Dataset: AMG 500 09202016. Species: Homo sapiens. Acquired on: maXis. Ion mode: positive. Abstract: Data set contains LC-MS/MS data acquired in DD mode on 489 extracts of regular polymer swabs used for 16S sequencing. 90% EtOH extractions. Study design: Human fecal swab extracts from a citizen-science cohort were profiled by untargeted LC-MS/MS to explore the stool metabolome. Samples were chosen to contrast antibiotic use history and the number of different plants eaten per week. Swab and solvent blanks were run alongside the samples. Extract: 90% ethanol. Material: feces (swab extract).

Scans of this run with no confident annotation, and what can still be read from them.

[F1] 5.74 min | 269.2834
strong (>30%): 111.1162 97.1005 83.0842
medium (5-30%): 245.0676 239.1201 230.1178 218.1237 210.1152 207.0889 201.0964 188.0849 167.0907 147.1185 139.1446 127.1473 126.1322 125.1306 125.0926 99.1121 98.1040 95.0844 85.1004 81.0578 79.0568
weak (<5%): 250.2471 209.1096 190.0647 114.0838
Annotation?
Low-mass fragments fit 127.1473 C9H19+, 111.1162 C8H15+, 97.1005 C7H13+, 85.1004 C6H13+.

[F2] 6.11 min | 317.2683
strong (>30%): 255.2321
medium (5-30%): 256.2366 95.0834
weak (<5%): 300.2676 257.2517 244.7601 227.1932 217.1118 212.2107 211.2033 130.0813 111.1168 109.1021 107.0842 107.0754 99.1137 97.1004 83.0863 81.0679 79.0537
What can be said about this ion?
Ion formula probably C18H37O4+. Another ion of the same compound would help confirm this.

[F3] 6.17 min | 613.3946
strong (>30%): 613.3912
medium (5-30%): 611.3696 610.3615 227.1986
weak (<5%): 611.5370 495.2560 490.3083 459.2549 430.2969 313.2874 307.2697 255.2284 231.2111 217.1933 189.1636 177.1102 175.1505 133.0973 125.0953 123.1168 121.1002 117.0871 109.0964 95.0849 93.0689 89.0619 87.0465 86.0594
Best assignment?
Low-mass fragments fit 123.1168 C9H15+, 121.1002 C9H13+, 95.0849 C7H11+, 93.0689 C7H9+, 86.0594 C4H8NO+.

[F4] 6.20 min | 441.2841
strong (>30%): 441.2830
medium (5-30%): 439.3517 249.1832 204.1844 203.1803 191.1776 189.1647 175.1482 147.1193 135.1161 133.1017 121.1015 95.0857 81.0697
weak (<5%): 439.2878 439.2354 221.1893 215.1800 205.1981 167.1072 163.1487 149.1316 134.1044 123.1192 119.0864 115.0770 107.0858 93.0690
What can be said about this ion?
Ion formula probably C24H41O7+.

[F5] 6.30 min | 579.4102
strong (>30%): 171.1374 [C10H19O2+]
medium (5-30%): 577.3763 255.2322 199.1692 [C12H23O2+] 172.1407 143.1060 [C8H15O2+]
weak (<5%): 577.5610 576.4581 535.2674 521.3445 521.3142 421.2570 401.3035 259.2436 256.2375 223.0897 215.1591 200.1750 173.1474 159.1006 144.1102 133.0863 121.0632 117.0893 110.1015 95.0856 93.0675 81.0312
What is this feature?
[M+H]+ of C30H58O10; a weak lead is CCCCCCCC(=O)OCCOCCOCCOCCOCCOCCOCCOC(=O)CCCCCCC or something close to it. Confidence 0.50.
Ranked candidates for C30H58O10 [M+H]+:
- CCCCCCCC(=O)OCCOCCOCCOCCOCCOCCOCCOC(=O)CCCCCCC: 40%
- CCCCCCCC(=O)OCCOCCOCCOCCOCCOCCOCCOC(=O)C(CC)CCCC: 12%
- CCCCCCCCCC(=O)OCCOCCOCCOCCOCCOCCOCCOC(=O)CCCCC: 7%
- CCCCC(CC)C(=O)OCCOCCOCCOCCOCCOCCOCCOC(=O)C(CC)CCCC: 4%
- not listed: 37%

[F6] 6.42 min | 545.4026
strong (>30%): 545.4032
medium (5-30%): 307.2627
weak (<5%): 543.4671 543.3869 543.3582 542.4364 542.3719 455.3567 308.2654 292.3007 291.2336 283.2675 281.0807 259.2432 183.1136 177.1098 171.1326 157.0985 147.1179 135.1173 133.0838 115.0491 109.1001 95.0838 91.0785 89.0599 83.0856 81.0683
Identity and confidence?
Low-mass fragments fit 115.0491 C4H7N2O2+, 109.1001 C8H13+, 89.0599 C4H9O2+, 83.0856 C6H11+.

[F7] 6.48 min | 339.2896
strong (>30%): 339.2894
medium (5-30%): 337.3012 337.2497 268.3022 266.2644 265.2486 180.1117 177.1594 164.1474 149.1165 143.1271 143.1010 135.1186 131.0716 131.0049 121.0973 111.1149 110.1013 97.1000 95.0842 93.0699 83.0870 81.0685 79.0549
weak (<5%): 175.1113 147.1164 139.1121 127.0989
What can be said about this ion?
Composition C21H39O3+; not identified further.

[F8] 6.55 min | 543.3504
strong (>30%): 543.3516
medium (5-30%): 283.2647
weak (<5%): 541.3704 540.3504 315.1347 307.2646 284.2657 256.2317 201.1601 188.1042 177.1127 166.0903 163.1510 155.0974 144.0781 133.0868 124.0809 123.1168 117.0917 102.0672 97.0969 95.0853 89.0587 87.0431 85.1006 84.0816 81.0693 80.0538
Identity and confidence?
Low-mass fragments fit 123.1168 C9H15+, 95.0853 C7H11+, 89.0587 C4H9O2+, 87.0431 C4H7O2+. Possible markers: 89.0587 (polyethylene glycol unit).

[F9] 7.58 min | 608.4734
strong (>30%): 311.2947 227.2005 [C14H27O2+] 171.1373 [C10H19O2+]
medium (5-30%): 608.4741 [precursor] 228.2042 172.1403
weak (<5%): 593.4606 591.4373 371.3623 359.2777 312.2979 303.2121 283.2650 199.1677 133.0855 127.1128 97.1006 97.0627 89.0591 87.0427 85.1024 83.0850 81.0686
Best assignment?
Likely CCCCCCCCCCCC(=O)OCCOCCOCCOCCOCCOCCOC(=O)CCCCCCC or a close isomer (C32H62O9, [M+NH4]+). Likely class: Glycerolipids. Confidence 0.74.
Ranked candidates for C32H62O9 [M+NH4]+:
- CCCCCCCCCCCC(=O)OCCOCCOCCOCCOCCOCCOC(=O)CCCCCCC: 74%
- CCCCCCCCCCCC(=O)OCCOCCOCCOCCOCCOCCOC(=O)C(CC)CCCC: 4%
- not listed: 22%

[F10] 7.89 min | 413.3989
strong (>30%): 395.3884 [C26H51O2+ (loss of H2O)] 377.3783 359.3659 [C26H47+ (loss of 3 H2O)] 109.1003 [C8H13+] 95.0848 [C7H11+]
medium (5-30%): 378.3819 267.2683 [C18H35O+ (loss of C8H18O2)] 265.2523 253.2513 [C17H33O+ (loss of C9H20O2)] 163.1480 [C12H19+] 151.0760 149.1307 139.1104 [C9H15O+] 137.1312 [C10H17+] 135.1158 [C10H15+] 125.1315 [C9H17+] 123.1152 121.1014 [C9H13+] 111.1164 [C8H15+] 99.1170 [C7H15+] 97.1001 [C7H13+] 97.0646 [C6H9O+] 93.0686 [C7H9+] 85.0996 85.0654 [C5H9O+] 83.0844 [C6H11+] 81.0689 [C6H9+] 79.0533 [C6H7+]
Best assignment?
Ion C26H53O3+, likely [M+H]+ of C26H52O3; structure open. Likely class: Fatty Acyls. Confidence 0.98.

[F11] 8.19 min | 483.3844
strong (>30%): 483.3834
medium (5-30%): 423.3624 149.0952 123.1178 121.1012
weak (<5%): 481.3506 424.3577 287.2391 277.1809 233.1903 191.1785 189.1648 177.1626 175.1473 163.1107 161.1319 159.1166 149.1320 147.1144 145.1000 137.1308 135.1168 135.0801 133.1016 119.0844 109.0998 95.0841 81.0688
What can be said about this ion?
Losses from the precursor: C2H4O2 to 423.3624. Low-mass fragments fit 161.1319 C12H17+, 159.1166 C12H15+, 149.1320 C11H17+, 145.1000 C11H13+, 135.1168 C10H15+, 135.0801 C9H11O+, 121.1012 C9H13+, 119.0844 C9H11+, 81.0688 C6H9+.

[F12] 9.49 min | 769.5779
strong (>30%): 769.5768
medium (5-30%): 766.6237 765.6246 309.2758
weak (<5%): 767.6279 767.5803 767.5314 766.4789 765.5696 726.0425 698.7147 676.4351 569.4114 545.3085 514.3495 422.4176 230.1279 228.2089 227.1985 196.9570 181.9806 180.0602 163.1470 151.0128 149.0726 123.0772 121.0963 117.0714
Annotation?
Low-mass fragments fit 163.1470 C12H19+, 121.0963 C4H13N2O2+.

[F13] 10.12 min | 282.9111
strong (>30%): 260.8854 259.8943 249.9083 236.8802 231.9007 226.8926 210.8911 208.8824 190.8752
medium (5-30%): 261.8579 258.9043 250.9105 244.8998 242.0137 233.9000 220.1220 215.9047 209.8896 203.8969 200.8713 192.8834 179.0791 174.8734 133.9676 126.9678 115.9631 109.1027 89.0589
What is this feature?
Reads as inorganic or metal-containing ion. Confidence 0.65.

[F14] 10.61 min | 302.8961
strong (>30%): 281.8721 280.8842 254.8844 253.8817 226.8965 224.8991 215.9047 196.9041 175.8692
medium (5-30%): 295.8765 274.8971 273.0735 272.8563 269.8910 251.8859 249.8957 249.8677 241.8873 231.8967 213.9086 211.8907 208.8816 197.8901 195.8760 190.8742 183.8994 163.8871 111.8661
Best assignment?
Reads as inorganic or metal-containing ion. Confidence 0.65.

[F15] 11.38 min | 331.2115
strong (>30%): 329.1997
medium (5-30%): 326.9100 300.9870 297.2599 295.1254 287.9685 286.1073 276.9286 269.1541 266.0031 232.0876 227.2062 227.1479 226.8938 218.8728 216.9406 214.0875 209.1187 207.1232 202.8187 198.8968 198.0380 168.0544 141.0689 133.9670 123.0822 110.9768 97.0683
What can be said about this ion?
Low-mass fragments fit 141.0689 C11H9+.

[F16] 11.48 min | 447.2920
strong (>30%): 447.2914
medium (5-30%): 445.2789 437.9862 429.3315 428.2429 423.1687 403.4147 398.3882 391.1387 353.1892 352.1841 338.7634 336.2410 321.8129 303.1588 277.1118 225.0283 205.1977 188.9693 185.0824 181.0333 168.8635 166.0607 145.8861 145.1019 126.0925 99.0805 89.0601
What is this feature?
Low-mass fragments fit 99.0805 C6H11O+, 89.0601 C4H9O2+. Possible markers: 89.0601 (polyethylene glycol unit).

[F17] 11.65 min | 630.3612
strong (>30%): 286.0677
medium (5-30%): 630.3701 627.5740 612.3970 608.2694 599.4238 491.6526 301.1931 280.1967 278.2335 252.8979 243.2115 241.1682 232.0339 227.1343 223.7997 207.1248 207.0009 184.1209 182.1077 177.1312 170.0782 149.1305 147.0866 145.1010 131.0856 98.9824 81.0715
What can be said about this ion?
Low-mass fragments fit 145.1010 C11H13+, 131.0856 C10H11+.

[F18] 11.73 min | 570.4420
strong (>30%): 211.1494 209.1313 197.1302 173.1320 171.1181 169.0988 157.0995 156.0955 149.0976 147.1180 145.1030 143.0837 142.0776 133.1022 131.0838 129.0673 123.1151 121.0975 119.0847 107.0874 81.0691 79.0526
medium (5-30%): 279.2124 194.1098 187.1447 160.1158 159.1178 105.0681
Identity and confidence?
Low-mass fragments fit 173.1320 C13H17+, 119.0847 C9H11+, 81.0691 C6H9+.

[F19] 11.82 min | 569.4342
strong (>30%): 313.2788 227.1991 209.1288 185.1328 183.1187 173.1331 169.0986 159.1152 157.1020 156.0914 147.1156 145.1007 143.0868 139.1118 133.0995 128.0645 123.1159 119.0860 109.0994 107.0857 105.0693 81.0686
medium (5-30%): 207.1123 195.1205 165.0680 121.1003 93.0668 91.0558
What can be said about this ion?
[M+H]+ of C40H56O2; a weak lead is Zeaxanthin, CC(C=CC=C(C)C=CC1=C(C)CC(O)CC1(C)C)=CC=CC=C(C)C=CC=C(C)C=CC1=C(C)CC(O)CC1(C)C or something close to it.
